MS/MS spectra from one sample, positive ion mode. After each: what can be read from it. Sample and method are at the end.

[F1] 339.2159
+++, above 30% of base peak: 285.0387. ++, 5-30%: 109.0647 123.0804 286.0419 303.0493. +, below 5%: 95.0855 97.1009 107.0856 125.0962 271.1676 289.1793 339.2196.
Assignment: Likely formula C19H30O5 ([M+H]+, ion C19H31O5+). Some main peaks are unassigned, so the spectrum may be mixed. RT 199 s.

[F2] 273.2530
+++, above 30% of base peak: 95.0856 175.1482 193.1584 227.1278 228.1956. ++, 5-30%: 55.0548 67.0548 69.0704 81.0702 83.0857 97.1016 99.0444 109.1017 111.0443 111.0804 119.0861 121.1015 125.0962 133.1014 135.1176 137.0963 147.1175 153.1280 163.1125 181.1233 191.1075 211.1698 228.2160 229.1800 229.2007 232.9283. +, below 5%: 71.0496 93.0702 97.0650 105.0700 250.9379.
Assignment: Precursor loses C2H7N to 228.1956. Low-mass fragments fit 97.1016 C7H13+, 83.0857 C6H11+, 69.0704 C5H9+, 67.0548 C5H7+, 55.0548 C4H7+. RT 199 s.

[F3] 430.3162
+++, above 30% of base peak: 86.0601 [C4H8NO+] 198.1488 [C11H20NO2+] 216.1596 [C11H22NO3+]. ++, 5-30%: 87.0442 [C4H7O2+] 95.0855 [C7H11+] 98.0602 [C5H8NO+] 128.0708 [C6H10NO2+] 130.1227 [C7H16NO+] 217.1628 258.1694 [C13H24NO4+ loss of C10H20O2] 339.0500 430.3214 [C23H44NO6+ precursor]. +, below 5%: 81.0701 100.0756 184.1340 [C10H18NO2+] 199.1526 285.0394 398.0869.
Assignment: Best ion formula, uncertain: C23H44NO6+. A better scan would help confirm this. RT 199 s.

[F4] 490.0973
+++, above 30% of base peak: 285.0386 [C15H9O6+] 339.0498 [C18H11O7+ loss of C4H9NO5] 357.0602 [C18H13O8+ loss of C4H7NO4]. ++, 5-30%: 286.0418 303.0489 [C15H11O7+ loss of C7H9NO5] 340.0530. +, below 5%: 358.0636.
Assignment: Likely Fumarprotocetraric Acid, Cc1cc(O)c(C=O)c2c1C(=O)Oc1c(COC(=O)C=CC(=O)O)c(O)c(C(=O)O)c(C)c1O2 (C22H16O12, [M+NH4]+). Class: Depsides and depsidones. RT 200 s.
Candidates, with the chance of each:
- Fumarprotocetraric Acid, Cc1cc(O)c(C=O)c2c1C(=O)Oc1c(COC(=O)C=CC(=O)O)c(O)c(C(=O)O)c(C)c1O2 as [M+NH4]+: 0.87
- Cc1cc(O)c(C=O)c2c1C(=O)Oc1c(CO)c(O)c(C(=O)NC(CC(=O)O)C(=O)O)c(C)c1O2 as [M+H]+ (in silico): 0.03
- something else: 0.10

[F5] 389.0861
+++, above 30% of base peak: 89.0597 [C4H9O2+] 130.1225 285.0386 [C15H9O6+ loss of C4H8O3] 299.0540 [C16H11O6+ loss of C3H6O3] 339.0495 [C18H11O7+ loss of CH6O2]. ++, 5-30%: 133.0855 286.0436 303.0492 [C15H11O7+ loss of C4H6O2] 353.0662 [C19H13O7+ loss of 2 H2O] 371.0791. +, below 5%: 57.0340 67.0546 90.0634 91.0537 95.0856 125.0959 131.1262 154.1229 177.1127 207.0654 [C11H11O4+ loss of C8H6O5] 247.0585 311.0560 317.0660 324.2534 371.2274.
Assignment: Likely 9'-methylprotocetraric acid, COCc1c(O)c(C(=O)O)c(C)c2c1OC(=O)c1c(C)cc(O)c(C=O)c1O2 or a close isomer (C19H16O9, [M+H]+). RT 201 s.
Candidates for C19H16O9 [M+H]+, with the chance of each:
- 9'-methylprotocetraric acid, COCc1c(O)c(C(=O)O)c(C)c2c1OC(=O)c1c(C)cc(O)c(C=O)c1O2: 0.42
- something else: 0.58

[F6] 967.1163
+++, above 30% of base peak: 361.0318 379.0423. ++, 5-30%: 335.0521 [C17H12NaO6+] 380.0461. +, below 5%: 336.0563 362.0350 495.0534.
Assignment: Likely Fumarprotocetraric Acid, Cc1cc(O)c(C=O)c2c1C(=O)Oc1c(COC(=O)C=CC(=O)O)c(O)c(C(=O)O)c(C)c1O2 (C22H16O12, [2M+Na]+). Class: Depsides and depsidones. Another ion of the same compound would help confirm this. RT 202 s.

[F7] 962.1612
+++, above 30% of base peak: 285.0386 [C15H9O6+] 339.0499 [C18H11O7+] 357.0603 [C18H13O8+]. ++, 5-30%: 303.0491 [C15H11O7+] 340.0532 358.0638. +, below 5%: 286.0418.
Assignment: Likely Fumarprotocetraric Acid, Cc1cc(O)c(C=O)c2c1C(=O)Oc1c(COC(=O)C=CC(=O)O)c(O)c(C(=O)O)c(C)c1O2 (C22H16O12, [2M+NH4]+). Class: Depsides and depsidones. Another ion of the same compound would help confirm this. RT 202 s.

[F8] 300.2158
+++, above 30% of base peak: 89.0597 133.0859 283.1740. ++, 5-30%: 121.1003 [C9H13+ loss of C7H17NO4] 131.0861 [C10H11+ loss of C6H19NO4] 177.1121 187.0751. +, below 5%: 91.0541 92.1264 95.0845 [C7H11+] 118.0729 184.8297.
Assignment: Best ion formula, uncertain: C16H30NO4+. A better scan would help confirm this. RT 202 s.

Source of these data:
Source given for the study: environmental samples
MS platform: Q Exactive
Preparation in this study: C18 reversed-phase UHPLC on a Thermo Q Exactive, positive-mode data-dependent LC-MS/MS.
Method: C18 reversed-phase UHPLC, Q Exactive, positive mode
Project: EMP 500 Metabolomics
